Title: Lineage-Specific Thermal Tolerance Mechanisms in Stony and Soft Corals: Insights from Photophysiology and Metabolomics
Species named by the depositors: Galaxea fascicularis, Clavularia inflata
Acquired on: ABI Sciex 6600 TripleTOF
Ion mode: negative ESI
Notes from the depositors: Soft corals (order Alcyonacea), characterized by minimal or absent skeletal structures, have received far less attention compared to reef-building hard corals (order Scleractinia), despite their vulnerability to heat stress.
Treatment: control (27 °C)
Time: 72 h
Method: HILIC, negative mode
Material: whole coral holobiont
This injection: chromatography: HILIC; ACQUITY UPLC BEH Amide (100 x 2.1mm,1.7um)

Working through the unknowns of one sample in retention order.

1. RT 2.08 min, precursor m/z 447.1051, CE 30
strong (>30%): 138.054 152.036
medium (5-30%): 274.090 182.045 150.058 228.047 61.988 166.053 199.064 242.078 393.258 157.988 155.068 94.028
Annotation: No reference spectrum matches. Ranked ion formulas (unconfirmed): C20H19N2O10-, score 0.10.

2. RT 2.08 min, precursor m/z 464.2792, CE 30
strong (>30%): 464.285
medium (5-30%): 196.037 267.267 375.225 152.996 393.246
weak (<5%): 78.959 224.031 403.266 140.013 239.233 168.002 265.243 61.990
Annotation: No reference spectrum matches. Ranked ion formulas (unconfirmed): C22H43NO7P-, score 0.31. The spectrum may be mixed.

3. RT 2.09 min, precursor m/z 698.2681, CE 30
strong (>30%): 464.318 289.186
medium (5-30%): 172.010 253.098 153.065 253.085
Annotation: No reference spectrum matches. Ranked ion formulas (unconfirmed): C32H44NO16-, score 0.47; C25H48NO21-, score 0.36. The spectrum may be mixed.

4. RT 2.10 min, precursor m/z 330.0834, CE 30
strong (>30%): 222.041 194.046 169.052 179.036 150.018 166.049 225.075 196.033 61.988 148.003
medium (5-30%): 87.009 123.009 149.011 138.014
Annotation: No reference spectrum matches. Ranked ion formulas (unconfirmed): C14H20NO4S2-, score 0.24. Precursor loses C6H12O6 to 150.018. Low-mass fragments fit 87.009 C3H3O3-.

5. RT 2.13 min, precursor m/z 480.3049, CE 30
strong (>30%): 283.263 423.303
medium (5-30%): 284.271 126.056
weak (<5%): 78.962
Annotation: Probably LPE 18:0, C23H48NO7P, as [M-H]-.
Assigned peaks: m/z 283.263 C18H35O2- loss of C5H12NO5P; m/z 126.056 C6H8NO2-

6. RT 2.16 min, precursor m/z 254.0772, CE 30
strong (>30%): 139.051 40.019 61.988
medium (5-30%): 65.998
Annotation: Tentative composition C10H12N3O5-.
Assigned peaks: m/z 139.051 C6H7N2O2- loss of C4H5NO3; m/z 65.998 C3NO- loss of C7H12N2O4; m/z 40.019 C2H2N-

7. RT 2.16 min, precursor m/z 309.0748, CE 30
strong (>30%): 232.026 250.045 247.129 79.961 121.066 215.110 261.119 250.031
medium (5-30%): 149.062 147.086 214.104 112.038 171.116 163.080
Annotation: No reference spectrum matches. No confident formula. The spectrum may be mixed.

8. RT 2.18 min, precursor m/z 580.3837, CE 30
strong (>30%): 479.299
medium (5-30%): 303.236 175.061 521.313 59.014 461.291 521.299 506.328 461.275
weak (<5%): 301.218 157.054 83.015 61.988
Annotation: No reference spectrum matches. Ranked ion formulas (unconfirmed): C32H54NO8-, score 0.55. The first would be C32H55NO8 as [M-H]-. If C32H54NO8-: fragments: 521.313 C29H45O8-, 479.299 C27H43O7-, 461.291 C27H41O6-, 303.236 C20H31O2-, 301.218 C20H29O2-, 175.061 C7H11O5-, 59.014 C2H3O2-. Precursor loses C3H9N to 521.313.

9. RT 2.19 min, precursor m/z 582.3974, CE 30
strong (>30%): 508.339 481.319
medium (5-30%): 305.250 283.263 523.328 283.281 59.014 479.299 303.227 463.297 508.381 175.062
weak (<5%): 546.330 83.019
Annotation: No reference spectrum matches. No confident formula. Precursor loses C3H9N to 523.328. Low-mass fragments fit 59.014 C2H3O2-.

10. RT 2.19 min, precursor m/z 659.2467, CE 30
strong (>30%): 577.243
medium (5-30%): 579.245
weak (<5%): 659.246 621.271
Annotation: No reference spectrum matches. Ranked ion formulas (unconfirmed): C37H39O11-, score 0.22; C25H43N2O18-, score 0.12.

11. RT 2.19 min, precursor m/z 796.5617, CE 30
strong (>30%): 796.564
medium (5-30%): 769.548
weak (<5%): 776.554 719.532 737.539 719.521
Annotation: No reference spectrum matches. No confident formula. Precursor loses HF to 776.554, HCN to 769.548.

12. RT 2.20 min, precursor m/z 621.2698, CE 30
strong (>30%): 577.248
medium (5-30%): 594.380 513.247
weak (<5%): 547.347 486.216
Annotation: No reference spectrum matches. Ranked ion formulas (unconfirmed): C35H41O10-, score 0.14.

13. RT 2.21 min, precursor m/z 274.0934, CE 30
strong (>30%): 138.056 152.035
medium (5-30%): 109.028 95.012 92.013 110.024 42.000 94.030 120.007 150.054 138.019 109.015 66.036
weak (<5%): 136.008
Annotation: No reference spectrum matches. Ranked ion formulas (unconfirmed): C11H16NO7-, score 0.79. The first would be C11H17NO7 as [M-H]-. If C11H16NO7-: assigned ions: 152.035 C7H6NO3-, 138.056 C7H8NO2-, 138.019 C6H4NO3-, 110.024 C5H4NO2-, 109.028 C6H5O2-, 109.015 C2H5O5-, 95.012 C5H3O2-, 94.030 C5H4NO-, 66.036 C4H4N-, 42.000 CNO-.

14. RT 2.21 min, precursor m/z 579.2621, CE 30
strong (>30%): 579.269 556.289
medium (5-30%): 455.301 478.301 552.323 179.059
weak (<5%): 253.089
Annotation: Tentative composition C27H44ClO11-. Another ion of the same compound would help confirm this.

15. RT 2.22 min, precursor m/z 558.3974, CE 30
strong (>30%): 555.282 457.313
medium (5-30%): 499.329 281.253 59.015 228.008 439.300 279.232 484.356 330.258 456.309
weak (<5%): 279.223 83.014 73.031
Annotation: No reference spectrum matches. No confident formula. Low-mass fragments fit 59.015 C2H3O2-. The spectrum may be mixed.

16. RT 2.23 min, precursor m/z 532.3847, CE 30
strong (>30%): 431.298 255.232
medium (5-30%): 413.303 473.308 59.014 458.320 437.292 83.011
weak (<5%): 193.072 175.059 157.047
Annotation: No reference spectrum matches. No confident formula. Precursor loses C3H9N to 473.308. Low-mass fragments fit 59.014 C2H3O2-.

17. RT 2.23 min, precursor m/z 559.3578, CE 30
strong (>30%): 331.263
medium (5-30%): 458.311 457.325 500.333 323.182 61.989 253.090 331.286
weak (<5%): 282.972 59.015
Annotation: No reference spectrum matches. Ranked ion formulas (unconfirmed): C28H51N2O9-, score 0.15. The spectrum may be mixed.

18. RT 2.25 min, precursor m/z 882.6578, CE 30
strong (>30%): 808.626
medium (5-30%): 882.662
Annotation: C50H93NO9P-; most likely C48H90NO7P as [M+CH3COO]-. No structure assigned.

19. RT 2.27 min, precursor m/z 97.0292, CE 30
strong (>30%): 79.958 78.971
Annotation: Tentative composition C5H5O2-. May be an in-source fragment. Some main peaks are unassigned, so the spectrum may be mixed.

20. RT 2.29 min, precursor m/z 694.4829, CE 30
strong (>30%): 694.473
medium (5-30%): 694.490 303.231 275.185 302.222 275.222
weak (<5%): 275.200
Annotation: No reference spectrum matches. No confident formula.

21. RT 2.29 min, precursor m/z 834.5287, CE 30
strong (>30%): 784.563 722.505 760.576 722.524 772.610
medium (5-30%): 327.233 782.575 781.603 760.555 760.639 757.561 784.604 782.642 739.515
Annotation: Tentative composition C44H78NNaO10P-. Another ion of the same compound would help confirm this.

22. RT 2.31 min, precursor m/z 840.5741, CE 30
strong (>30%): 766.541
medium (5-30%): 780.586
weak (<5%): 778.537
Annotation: Tentative composition C46H83NO10P-. Class: Glycerophospholipids. This scan alone may not settle the call.

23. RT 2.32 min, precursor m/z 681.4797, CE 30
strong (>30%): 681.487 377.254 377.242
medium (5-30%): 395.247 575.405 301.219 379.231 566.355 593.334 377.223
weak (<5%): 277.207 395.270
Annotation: Tentative composition C39H70O7P-. This scan alone may not settle the call.

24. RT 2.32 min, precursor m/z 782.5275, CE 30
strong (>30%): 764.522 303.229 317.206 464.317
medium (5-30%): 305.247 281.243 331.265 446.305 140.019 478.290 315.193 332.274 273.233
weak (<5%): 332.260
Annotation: Tentative composition C43H77NO9P-. Another ion of the same compound would help confirm this.
Assigned peaks: m/z 764.522 C43H75NO8P- loss of H2O; m/z 478.290 C23H45NO7P-; m/z 446.305 C23H45NO5P-; m/z 332.260 C21H34NO2-; m/z 331.265 C22H35O2-; m/z 305.247 C20H33O2-; m/z 140.019 C2H6NO6-

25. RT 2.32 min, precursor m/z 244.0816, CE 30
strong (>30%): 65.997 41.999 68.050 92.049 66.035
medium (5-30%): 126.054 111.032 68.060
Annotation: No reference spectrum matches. Ranked ion formulas (unconfirmed): C10H14NO6-, score 0.85. The first would be C10H15NO6 as [M-H]-. If C10H14NO6-: peaks explained: 92.049 C6H6N-, 68.050 C4H6N-, 66.035 C4H4N-, 41.999 CNO-. Precursor loses C6H8O6 to 68.050.

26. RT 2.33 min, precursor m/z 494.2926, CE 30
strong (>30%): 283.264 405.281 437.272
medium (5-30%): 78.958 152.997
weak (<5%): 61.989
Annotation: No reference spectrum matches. Ranked ion formulas (unconfirmed): C23H45NO8P-, score 0.11.

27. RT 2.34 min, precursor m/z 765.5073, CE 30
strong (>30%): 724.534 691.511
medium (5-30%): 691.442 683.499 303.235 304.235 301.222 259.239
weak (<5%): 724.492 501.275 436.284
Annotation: Tentative composition C43H74O9P-.

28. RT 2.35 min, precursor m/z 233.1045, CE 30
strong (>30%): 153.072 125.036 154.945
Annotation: Tentative composition C11H13N4O2-. The spectrum may be mixed.

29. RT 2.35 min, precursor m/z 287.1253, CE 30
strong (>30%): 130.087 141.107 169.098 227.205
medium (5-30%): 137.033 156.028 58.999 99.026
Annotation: C12H19N2O6-; most likely C12H20N2O6 as [M-H]-. No structure assigned. Class: Carboxylic acids and derivatives. This scan alone may not settle the call.
Assigned peaks: m/z 169.098 C8H13N2O2- loss of C4H6O4; m/z 130.087 C6H12NO2- loss of C6H7NO4
